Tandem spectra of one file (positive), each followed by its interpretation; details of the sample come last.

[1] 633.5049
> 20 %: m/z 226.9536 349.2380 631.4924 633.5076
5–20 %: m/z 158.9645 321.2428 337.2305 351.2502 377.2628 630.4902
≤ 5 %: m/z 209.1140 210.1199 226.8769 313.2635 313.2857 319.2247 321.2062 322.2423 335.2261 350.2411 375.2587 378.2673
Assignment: The ion is C39H69O6+. A better scan would help confirm this. Retention time: 549 s.

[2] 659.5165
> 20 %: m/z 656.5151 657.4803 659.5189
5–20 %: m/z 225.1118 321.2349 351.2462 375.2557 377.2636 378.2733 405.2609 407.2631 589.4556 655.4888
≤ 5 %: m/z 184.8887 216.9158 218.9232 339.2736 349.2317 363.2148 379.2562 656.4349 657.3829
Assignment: The ion is C39H72NaO6+. A better scan would help confirm this. Retention time: 552 s.

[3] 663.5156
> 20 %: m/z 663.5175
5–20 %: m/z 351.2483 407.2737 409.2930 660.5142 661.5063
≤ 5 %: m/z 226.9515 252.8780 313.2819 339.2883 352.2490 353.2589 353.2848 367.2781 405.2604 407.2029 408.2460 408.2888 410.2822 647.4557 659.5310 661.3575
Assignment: Tentative composition C38H72NaO7+. A better scan would help confirm this. Retention time: 552 s.

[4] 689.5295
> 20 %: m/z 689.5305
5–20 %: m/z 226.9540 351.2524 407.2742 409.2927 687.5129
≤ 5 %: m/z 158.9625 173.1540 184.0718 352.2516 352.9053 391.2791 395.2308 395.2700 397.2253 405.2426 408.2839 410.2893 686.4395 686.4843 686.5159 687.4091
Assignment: The ion is C40H74NaO7+. A better scan would help confirm this. Retention time: 554 s.

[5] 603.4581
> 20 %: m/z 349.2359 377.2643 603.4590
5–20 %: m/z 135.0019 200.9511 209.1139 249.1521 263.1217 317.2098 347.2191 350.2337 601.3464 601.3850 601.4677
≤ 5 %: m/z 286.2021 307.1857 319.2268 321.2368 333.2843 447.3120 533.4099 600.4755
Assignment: Tentative composition C35H64NaO6+. Retention time: 555 s.

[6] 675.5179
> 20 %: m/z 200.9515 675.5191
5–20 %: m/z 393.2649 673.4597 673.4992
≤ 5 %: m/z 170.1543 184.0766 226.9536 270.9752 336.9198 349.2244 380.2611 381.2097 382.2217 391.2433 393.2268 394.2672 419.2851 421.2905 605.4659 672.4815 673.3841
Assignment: Tentative composition C39H72NaO7+. This ion alone may not settle the call. Retention time: 555 s.

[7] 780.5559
> 20 %: m/z 146.9830 184.0749 [C12H10NO+] 597.4820
5–20 %: m/z 125.0031 200.9537 [C4H3NaO6P+] 575.4975 598.4763 599.4895 721.4813 [C39H71NaO8P+ (C3H9N lost)] 722.4677 [C38H70NNaO8P+ (C4H10 lost)] 780.5604
≤ 5 %: m/z 777.5657
Assignment: Tentative composition C42H80NNaO8P+. Likely class: Glycerophospholipids. Estimated probability 0.62. Retention time: 556 s.

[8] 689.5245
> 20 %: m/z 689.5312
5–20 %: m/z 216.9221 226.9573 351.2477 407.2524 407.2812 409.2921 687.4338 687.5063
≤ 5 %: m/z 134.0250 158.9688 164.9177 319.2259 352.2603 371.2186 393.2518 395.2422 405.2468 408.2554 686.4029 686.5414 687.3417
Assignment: The ion is C40H74NaO7+. A better scan would help confirm this. Retention time: 558 s.

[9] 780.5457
> 20 %: m/z 146.9837 [C4H4O4P+] 184.0749 [C12H10NO+] 597.4784
5–20 %: m/z 200.9552 [C4H3NaO6P+] 226.9472 575.5059 [C37H67O4+] 576.5034 597.4327 598.4777 721.4365 721.4778 [C39H71NaO8P+ (C3H9N lost)] 722.4705 [C38H70NNaO8P+ (C4H10 lost)] 777.5659 778.5627 780.5455 [C42H80NNaO8P+ precursor]
≤ 5 %: m/z 147.9814 216.9173 575.3857
Assignment: Tentative composition C42H80NNaO8P+. Estimated probability 0.62. Retention time: 558 s.

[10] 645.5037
> 20 %: m/z 349.2351 351.2500 643.4909 645.5071 [C38H70NaO6+ precursor]
5–20 %: m/z 352.2583
≤ 5 %: m/z 175.1473 [C13H19+] 200.9514 209.1244 263.2248 307.2202 319.2287 [C20H31O3+] 333.2394 349.1926 350.2370 351.1379 361.2410 365.2693 [C22H37O4+] 389.2532 393.2285 642.4243 642.4743 643.3914
Assignment: Tentative composition C38H70NaO6+. A better scan would help confirm this. Estimated probability 0.75. Retention time: 559 s.

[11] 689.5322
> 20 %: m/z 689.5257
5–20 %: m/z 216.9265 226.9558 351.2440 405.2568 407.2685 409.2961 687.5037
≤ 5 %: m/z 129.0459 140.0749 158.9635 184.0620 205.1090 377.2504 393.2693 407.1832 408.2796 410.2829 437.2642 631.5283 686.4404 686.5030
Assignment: The ion is C40H74NaO7+. A better scan would help confirm this. Retention time: 559 s.

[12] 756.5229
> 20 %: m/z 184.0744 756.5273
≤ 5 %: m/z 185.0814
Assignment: Tentative formulas, best first: C41H74NO11+, score 0.11. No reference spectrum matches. Retention time: 565 s.

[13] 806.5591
> 20 %: m/z 146.9837 [C4H4O4P+] 184.0727 [C5H15NO4P+] 601.5249 623.5031 624.5082 803.6132 806.5530
5–20 %: m/z 164.9554 164.9983 200.9520 226.9535 270.9307 621.4798 [C34H70O7P+] 623.4048 [C35H60O7P+] 624.4666 747.4905 [C43H72O8P+ (C3H9N lost)] 748.4673 748.5101 802.5863 803.5062 803.5426 804.5570
Assignment: Probably PC 38:6, C46H80NO8P, as [M+H]+. A better scan would help confirm this. Estimated probability 0.71. Retention time: 567 s.

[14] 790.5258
> 20 %: m/z 184.0743 226.9508
5–20 %: m/z 158.9677 163.9966 184.0153 216.9192 362.9420 504.3227 526.2761 649.4768 649.5196 729.4520 729.4941 747.4973 [C41H73NaO8P+ (C2H5N lost)] 756.5360 757.5470 787.5341 787.5988 788.4823 788.5444 788.6058
≤ 5 %: m/z 562.3152
Assignment: Tentative composition C43H78NNaO8P+. This ion alone may not settle the call. Estimated probability 0.70. Retention time: 569 s.

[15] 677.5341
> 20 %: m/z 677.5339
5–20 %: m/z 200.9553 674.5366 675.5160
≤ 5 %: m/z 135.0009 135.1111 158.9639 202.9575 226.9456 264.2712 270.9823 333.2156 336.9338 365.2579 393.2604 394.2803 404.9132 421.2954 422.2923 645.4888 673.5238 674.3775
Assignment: Tentative composition C39H74NaO7+. This ion alone may not settle the call. Retention time: 575 s.

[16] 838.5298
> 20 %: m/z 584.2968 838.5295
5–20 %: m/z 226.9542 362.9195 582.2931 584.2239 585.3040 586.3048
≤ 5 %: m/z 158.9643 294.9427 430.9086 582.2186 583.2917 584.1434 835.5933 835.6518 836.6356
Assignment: Tentative composition C47H78NNaO8P+. This ion alone may not settle the call. Retention time: 575 s.

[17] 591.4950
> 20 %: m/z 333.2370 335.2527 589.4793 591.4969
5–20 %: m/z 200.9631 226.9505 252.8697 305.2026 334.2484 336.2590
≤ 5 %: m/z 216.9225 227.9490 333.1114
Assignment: Tentative composition C37H67O5+. A better scan would help confirm this. Retention time: 582 s.

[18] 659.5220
> 20 %: m/z 209.1134 [C10H18NaO3+] 377.2668 659.5186 [C39H72NaO6+ precursor]
5–20 %: m/z 200.9543 209.0704 216.9343 277.1695 278.1657 377.1690 378.2610 391.2729 591.4908 [C35H68NaO5+ (C4H4O lost)] 592.5040 657.4174 657.4986
≤ 5 %: m/z 331.2216 [C19H32NaO3+] 407.2801 592.4559
Assignment: Tentative composition C39H72NaO6+. Retention time: 584 s.

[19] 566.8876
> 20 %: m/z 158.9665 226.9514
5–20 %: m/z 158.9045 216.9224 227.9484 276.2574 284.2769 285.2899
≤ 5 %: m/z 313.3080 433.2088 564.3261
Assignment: Probably not a sample metabolite as such: salt cluster ion, C8O8F12Na5+. Estimated probability 0.86. Retention time: 587 s.

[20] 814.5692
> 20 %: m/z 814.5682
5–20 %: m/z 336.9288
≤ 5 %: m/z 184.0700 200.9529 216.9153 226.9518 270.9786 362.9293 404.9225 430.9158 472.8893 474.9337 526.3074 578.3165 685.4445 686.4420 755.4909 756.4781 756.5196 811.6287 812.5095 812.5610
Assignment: Tentative composition C46H82NNaO7P+. This ion alone may not settle the call. Retention time: 591 s.

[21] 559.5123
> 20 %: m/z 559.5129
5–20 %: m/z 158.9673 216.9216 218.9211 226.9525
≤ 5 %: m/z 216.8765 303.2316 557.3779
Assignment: Reads as inorganic or metal-containing ion. Estimated probability 0.80. Retention time: 592 s.

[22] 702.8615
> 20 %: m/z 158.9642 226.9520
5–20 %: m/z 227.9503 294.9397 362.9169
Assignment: Probably not a sample metabolite as such: salt cluster ion, C7H14O21P2Na9+. A better scan would help confirm this. Estimated probability 0.80. Retention time: 595 s.

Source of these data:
Source given for the study: animalia
Instrument: maXis
Preparation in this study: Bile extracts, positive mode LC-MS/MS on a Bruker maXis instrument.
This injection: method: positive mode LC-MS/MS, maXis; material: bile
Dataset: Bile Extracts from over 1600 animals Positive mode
Tags: Bile Acids, Animals, Bile Salts
Accession: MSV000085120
